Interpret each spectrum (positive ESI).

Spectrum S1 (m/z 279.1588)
95.0855 : 69 [C7H11+ loss of C9H12O4]
109.1012 : 54 [C8H13+ loss of C8H10O4]
123.1176 : 52 [C9H15+ loss of C7H8O4]
149.0233 : 999 [C8H5O3+ loss of C8H18O]
220.9711 : 43
261.2216 : 65
Interpretation: C16H23O4+; most likely C16H22O4 as [M+H]+. No structure assigned. This scan alone may not settle the call. RT = 3.5 min.
Possible structures for C16H22O4 [M+H]+ (probability): Dibutyl phthalate, CCCCOC(=O)c1ccccc1C(=O)OCCCC, p=0.30; Diisobutyl phthalate, CC(C)COC(=O)c1ccccc1C(=O)OCC(C)C, p=0.05; not listed, p=0.65

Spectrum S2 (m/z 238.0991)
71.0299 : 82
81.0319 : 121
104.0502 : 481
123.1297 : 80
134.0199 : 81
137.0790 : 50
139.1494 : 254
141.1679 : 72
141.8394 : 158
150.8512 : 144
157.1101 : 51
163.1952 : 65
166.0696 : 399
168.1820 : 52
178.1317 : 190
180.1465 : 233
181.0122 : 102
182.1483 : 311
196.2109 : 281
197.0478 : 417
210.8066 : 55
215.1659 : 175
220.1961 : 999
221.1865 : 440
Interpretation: Ion formula C13H17ClNO+; adduct and structure open. Another ion of the same compound would help confirm this. Much of the strong signal is not assigned to this ion. RT = 3.5 min

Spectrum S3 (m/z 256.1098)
98.9751 : 79
143.1430 : 144
166.0419 : 256 [C9H9ClN+ loss of C4H10O2]
167.0261 : 98 [C9H8ClO+ loss of C4H11NO]
184.0524 : 999 [C9H11ClNO+ loss of C4H8O]
238.0993 : 690 [C13H17ClNO+ loss of H2O]
238.2167 : 116
256.1105 : 390 [C13H19ClNO2+ precursor]
Interpretation: [M+H]+ of C13H18ClNO2; a weak lead is Radafaxine, CC1NC(C)(C)COC1(O)c1cccc(Cl)c1 or something close to it. RT = 3.5 min.
Possible structures for C13H18ClNO2 [M+H]+ (probability): Radafaxine, CC1NC(C)(C)COC1(O)c1cccc(Cl)c1, p=0.42; hydroxybupropion, CC(NC(C)(C)CO)C(=O)c1cccc(Cl)c1, p=0.37; 2-(4-chlorophenyl)-3,5,5-trimethylmorpholin-2-ol, CC1NC(C)(C)COC1(O)c1ccc(Cl)cc1, p=0.03; not listed, p=0.18

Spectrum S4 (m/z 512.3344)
104.1068 : 309 [C5H14NO+]
184.0733 : 999 [C5H15NO4P+]
494.3240 : 89 [C24H49NO7P+ loss of H2O]
512.3349 : 303 [C24H51NO8P+ precursor]
Interpretation: Tentatively the lipid LPC 16:0;O (C24H50NO8P, [M+H]+). RT = 3.6 min

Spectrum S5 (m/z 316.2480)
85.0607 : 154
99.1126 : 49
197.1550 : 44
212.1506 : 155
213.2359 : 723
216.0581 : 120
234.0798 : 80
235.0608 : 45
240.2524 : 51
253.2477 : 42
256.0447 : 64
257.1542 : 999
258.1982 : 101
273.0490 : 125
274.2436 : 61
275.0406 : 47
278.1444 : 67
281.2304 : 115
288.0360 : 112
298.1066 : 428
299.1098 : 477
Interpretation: Ion formula C17H34NO4+; adduct and structure open. This scan alone may not settle the call. Much of the strong signal is not assigned to this ion. RT = 3.6 min

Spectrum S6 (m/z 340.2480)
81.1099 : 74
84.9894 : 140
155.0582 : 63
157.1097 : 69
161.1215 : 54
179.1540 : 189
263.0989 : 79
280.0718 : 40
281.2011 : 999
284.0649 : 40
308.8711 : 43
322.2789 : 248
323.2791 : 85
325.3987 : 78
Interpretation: Tentative composition C19H34NO4+. This scan alone may not settle the call. RT = 3.7 min

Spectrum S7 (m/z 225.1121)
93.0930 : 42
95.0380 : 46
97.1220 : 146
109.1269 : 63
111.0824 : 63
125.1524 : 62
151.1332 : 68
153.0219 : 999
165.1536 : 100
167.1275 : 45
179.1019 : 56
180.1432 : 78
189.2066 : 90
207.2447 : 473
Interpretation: Tentative composition C12H17O4+. This scan alone may not settle the call. Much of the strong signal is not assigned to this ion. RT = 3.7 min

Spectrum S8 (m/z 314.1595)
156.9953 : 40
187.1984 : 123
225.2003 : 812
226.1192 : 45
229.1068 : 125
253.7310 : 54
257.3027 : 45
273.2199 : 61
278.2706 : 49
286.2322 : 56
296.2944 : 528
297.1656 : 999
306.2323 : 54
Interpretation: Tentative composition C15H24NO6+. This scan alone may not settle the call. Much of the strong signal is not assigned to this ion. RT = 3.7 min

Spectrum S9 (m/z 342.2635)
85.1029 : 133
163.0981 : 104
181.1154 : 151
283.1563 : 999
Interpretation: Tentative composition C19H36NO4+. This scan alone may not settle the call. Much of the strong signal is not assigned to this ion. RT = 3.8 min

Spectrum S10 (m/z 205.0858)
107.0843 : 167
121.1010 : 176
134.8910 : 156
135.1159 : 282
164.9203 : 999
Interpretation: Tentative composition C12H13O3+. This scan alone may not settle the call. RT = 3.9 min

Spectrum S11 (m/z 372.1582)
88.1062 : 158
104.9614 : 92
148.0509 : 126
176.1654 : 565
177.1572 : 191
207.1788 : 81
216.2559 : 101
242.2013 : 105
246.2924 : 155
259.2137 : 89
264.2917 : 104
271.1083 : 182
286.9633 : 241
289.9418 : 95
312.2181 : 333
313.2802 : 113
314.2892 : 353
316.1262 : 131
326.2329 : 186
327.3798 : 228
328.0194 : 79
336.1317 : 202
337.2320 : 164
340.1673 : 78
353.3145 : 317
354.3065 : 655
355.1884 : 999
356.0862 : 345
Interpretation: Ion formula C19H23ClN5O+; adduct and structure open. This scan alone may not settle the call. Much of the strong signal is not assigned to this ion. RT = 4.0 min

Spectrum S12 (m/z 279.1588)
95.0852 : 68 [C7H11+ loss of C9H12O4]
109.1009 : 57 [C8H13+ loss of C8H10O4]
123.1165 : 70 [C9H15+ loss of C7H8O4]
149.0233 : 999 [C8H5O3+ loss of C8H18O]
220.9705 : 66
261.2217 : 44
Interpretation: [M+H]+ of C16H22O4; a weak lead is Dibutyl phthalate, CCCCOC(=O)c1ccccc1C(=O)OCCCC or something close to it. Class: Benzene and substituted derivatives. RT = 4.0 min.
Possible structures for C16H22O4 [M+H]+ (probability): Dibutyl phthalate, CCCCOC(=O)c1ccccc1C(=O)OCCCC, p=0.51; Diisobutyl phthalate, CC(C)COC(=O)c1ccccc1C(=O)OCC(C)C, p=0.07; MEHP, CCCCC(CC)COC(=O)c1ccccc1C(=O)O, p=0.05; not listed, p=0.37

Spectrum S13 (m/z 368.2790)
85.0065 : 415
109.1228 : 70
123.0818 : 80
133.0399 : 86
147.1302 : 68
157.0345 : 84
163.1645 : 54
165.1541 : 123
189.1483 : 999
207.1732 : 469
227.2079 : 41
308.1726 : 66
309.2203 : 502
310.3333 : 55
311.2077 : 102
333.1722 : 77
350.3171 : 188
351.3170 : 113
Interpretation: Tentative composition C21H38NO4+. RT = 4.0 min

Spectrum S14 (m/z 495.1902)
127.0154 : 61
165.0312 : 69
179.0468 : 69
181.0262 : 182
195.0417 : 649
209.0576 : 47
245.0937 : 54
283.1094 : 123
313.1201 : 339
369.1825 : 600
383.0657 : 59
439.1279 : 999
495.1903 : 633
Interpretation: Precursor loses C4H8 to 439.1279. Candidate ion formulas, none certain: C21H37O9P2+ (score 0.77, explains 100%). Top candidate: [M+H]+ of C21H36O9P2. Under C21H37O9P2+: fragment formulas: 439.1279 C17H29O9P2+, 383.0657 C13H21O9P2+, 369.1825 C19H30O5P+, 313.1201 C15H22O5P+, 283.1094 C14H20O4P+, 245.0937 C11H18O4P+, 209.0576 C7H14O5P+, 195.0417 C6H12O5P+, 181.0262 C5H10O5P+, 179.0468 C6H12O4P+, 165.0312 C5H10O4P+, 127.0154 C2H8O4P+. RT = 4.4 min

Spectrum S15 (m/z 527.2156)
101.0595 : 42 [C5H9O2+]
127.0154 : 633 [C2H8O4P+]
179.0468 : 105 [C6H12O4P+]
189.0312 : 215 [C7H10O4P+]
197.0573 : 173 [C6H14O5P+]
227.0678 : 999 [C7H16O6P+]
241.0623 : 232 [C11H14O4P+]
245.0935 : 534 [C11H18O4P+]
401.2083 : 899 [C20H34O6P+ loss of C2H7O4P]
Interpretation: C22H41O10P2+; most likely C22H40O10P2 as [M+H]+. No structure assigned. RT = 4.5 min.
Possible structures for C22H40O10P2 [M+H]+ (probability): COP(=O)(OC)OCC(CO)(CO)COP(=O)(OC)Oc1ccc(C(C)(C)C)cc1C(C)(C)C (in silico), p=0.14; not listed, p=0.86

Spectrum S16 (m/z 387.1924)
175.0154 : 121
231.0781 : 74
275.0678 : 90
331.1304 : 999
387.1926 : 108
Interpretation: Precursor loses C4H8 to 331.1304. Candidate ion formulas, none certain: C19H32O6P+ (score 0.50, explains 100%). Top candidate: [M+H]+ of C19H31O6P. Under C19H32O6P+: assigned ions: 331.1304 C15H24O6P+, 275.0678 C11H16O6P+, 231.0781 C10H16O4P+, 175.0154 C6H8O4P+. RT = 4.5 min

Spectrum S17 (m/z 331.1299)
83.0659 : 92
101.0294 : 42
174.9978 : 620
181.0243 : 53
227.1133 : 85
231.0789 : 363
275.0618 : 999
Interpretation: Tentative composition C18H15N6O+. Possibly formed in the source. Much of the strong signal is not assigned to this ion. RT = 4.7 min

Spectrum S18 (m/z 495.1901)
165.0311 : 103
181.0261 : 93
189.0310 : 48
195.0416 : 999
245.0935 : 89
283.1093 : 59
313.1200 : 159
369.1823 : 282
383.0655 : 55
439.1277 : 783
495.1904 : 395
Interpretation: Precursor loses C4H8 to 439.1277. Candidate ion formulas, none certain: C21H37O9P2+ (score 0.80, explains 100%). Top candidate: [M+H]+ of C21H36O9P2. Under C21H37O9P2+: peaks explained: 439.1277 C17H29O9P2+, 383.0655 C13H21O9P2+, 369.1823 C19H30O5P+, 313.1200 C15H22O5P+, 283.1093 C14H20O4P+, 245.0935 C11H18O4P+, 195.0416 C6H12O5P+, 189.0310 C7H10O4P+, 181.0261 C5H10O5P+, 165.0311 C5H10O4P+. RT = 4.7 min

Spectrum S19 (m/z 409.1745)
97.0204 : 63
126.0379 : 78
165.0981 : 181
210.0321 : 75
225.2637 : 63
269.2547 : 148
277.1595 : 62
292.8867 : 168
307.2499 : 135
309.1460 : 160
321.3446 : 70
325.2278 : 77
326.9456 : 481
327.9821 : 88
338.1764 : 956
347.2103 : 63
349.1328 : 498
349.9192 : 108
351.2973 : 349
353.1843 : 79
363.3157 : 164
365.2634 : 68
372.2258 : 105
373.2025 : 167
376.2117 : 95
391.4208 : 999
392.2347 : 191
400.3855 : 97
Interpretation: Tentative composition C23H25N2O5+. This scan alone may not settle the call. RT = 4.8 min

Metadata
Instrument: LTQ Velos ETD
Sample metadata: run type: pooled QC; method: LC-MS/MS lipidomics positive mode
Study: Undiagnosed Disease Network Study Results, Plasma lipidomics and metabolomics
